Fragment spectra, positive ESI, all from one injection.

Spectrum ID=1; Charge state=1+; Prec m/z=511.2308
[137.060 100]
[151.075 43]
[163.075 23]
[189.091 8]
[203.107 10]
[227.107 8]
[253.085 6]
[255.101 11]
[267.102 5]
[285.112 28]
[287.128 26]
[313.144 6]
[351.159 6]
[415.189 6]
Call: Ion formula probably C29H35O8+. RT 4.8 min.

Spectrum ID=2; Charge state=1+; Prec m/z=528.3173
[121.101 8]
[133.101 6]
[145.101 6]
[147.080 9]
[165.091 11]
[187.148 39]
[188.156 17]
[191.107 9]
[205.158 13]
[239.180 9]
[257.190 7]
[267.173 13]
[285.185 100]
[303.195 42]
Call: Fragments: 303.195 C19H27O3+, 285.185 C19H25O2+, 205.158 C14H21O+, 187.148 C14H19+. Ion C27H46NO9+, likely [M+NH4]+ of C27H42O9; structure open. RT 4.8 min.

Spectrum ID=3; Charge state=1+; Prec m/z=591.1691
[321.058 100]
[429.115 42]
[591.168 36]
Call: Mass differences fit C6H10O5 to 429.115. Tentatively O=C(OCc1ccccc1)c1c(OC2OC(CO)C(O)C(O)C2O)cccc1OC1OC(CO)C(O)C(O)C1O or a related isomer (C26H32O14, [M+Na]+). RT 4.8 min.
Chance of each structure for C26H32O14 [M+Na]+: O=C(OCc1ccccc1)c1c(OC2OC(CO)C(O)C(O)C2O)cccc1OC1OC(CO)C(O)C(O)C1O 0.21; O=C(OCc1ccccc1)c1cccc(OC2OC(CO)C(O)C(O)C2O)c1OC1OC(CO)C(O)C(O)C1O 0.03; other 0.76

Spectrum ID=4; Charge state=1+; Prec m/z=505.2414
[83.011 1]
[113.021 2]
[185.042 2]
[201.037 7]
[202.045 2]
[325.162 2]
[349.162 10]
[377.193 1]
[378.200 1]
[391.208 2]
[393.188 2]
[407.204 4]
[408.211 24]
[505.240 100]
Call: Ion C25H38NaO9+, likely [M+Na]+ of C25H38O9; structure open. RT 4.8 min.

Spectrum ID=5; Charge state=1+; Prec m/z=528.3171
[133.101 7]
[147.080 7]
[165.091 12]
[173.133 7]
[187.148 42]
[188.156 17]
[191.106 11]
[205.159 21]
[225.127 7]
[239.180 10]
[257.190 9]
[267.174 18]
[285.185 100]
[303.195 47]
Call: Fragments: 303.195 C19H27O3+, 285.185 C19H25O2+. Ion C27H46NO9+, likely [M+NH4]+ of C27H42O9; structure open. RT 4.8 min.

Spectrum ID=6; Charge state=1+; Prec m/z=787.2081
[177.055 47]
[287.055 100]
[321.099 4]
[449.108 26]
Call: Ion C37H39O19+, likely [M+H]+ of C37H38O19; structure open. Class: Flavonoids. RT 4.9 min.
Chance of each structure: COc1cc(C=CC(=O)OCC2OC(Oc3c(-c4ccc(O)cc4)oc4cc(OC5OC(CO)C(O)C(O)C5O)cc(O)c4c3=O)C(O)C(O)C2O)ccc1O as [M+H]+ 0.24; Cyanidin 3-(6''-ferulylglucoside)-5-glucoside, COc1cc(C=CC(=O)OCC2OC(Oc3cc4c(OC5OC(CO)C(O)C(O)C5O)cc(O)cc4[o+]c3-c3ccc(O)c(O)c3)C(O)C(O)C2O)ccc1O as [M]+ 0.04; COc1cc(C=CC(=O)OCC2OC(Oc3cc4oc(-c5ccc(O)cc5)cc(=O)c4c(O)c3OC3OC(CO)C(O)C(O)C3O)C(O)C(O)C2O)ccc1O as [M+H]+ (in silico) 0.03; other 0.69

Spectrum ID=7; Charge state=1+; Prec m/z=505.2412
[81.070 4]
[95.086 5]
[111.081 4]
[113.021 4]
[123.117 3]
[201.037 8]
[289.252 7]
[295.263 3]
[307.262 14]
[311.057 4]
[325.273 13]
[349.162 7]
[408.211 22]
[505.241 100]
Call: Ion formula probably C25H38NaO9+. RT 4.9 min.

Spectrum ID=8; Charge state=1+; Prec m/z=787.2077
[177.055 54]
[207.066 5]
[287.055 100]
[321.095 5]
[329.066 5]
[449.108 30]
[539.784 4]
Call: Main product ions: 449.108 C21H21O11+, 287.055 C15H11O6+, 207.066 C11H11O4+, 177.055 C10H9O3+. Ion C37H39O19+, likely [M+H]+ of C37H38O19; structure open. Class: Flavonoids. RT 4.9 min.
Chance of each structure: COc1cc(C=CC(=O)OCC2OC(Oc3c(-c4ccc(O)cc4)oc4cc(OC5OC(CO)C(O)C(O)C5O)cc(O)c4c3=O)C(O)C(O)C2O)ccc1O as [M+H]+ 0.24; Cyanidin 3-(6''-ferulylglucoside)-5-glucoside, COc1cc(C=CC(=O)OCC2OC(Oc3cc4c(OC5OC(CO)C(O)C(O)C5O)cc(O)cc4[o+]c3-c3ccc(O)c(O)c3)C(O)C(O)C2O)ccc1O as [M]+ 0.04; COc1cc(C=CC(=O)OCC2OC(Oc3cc4oc(-c5ccc(O)cc5)cc(=O)c4c(O)c3OC3OC(CO)C(O)C(O)C3O)C(O)C(O)C2O)ccc1O as [M+H]+ (in silico) 0.03; other 0.69

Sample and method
Sample origin: Gleditsia triacanthos
Mass spectrometer: Orbitrap Fusion
Setting: botanical garden, adult live plants
Study: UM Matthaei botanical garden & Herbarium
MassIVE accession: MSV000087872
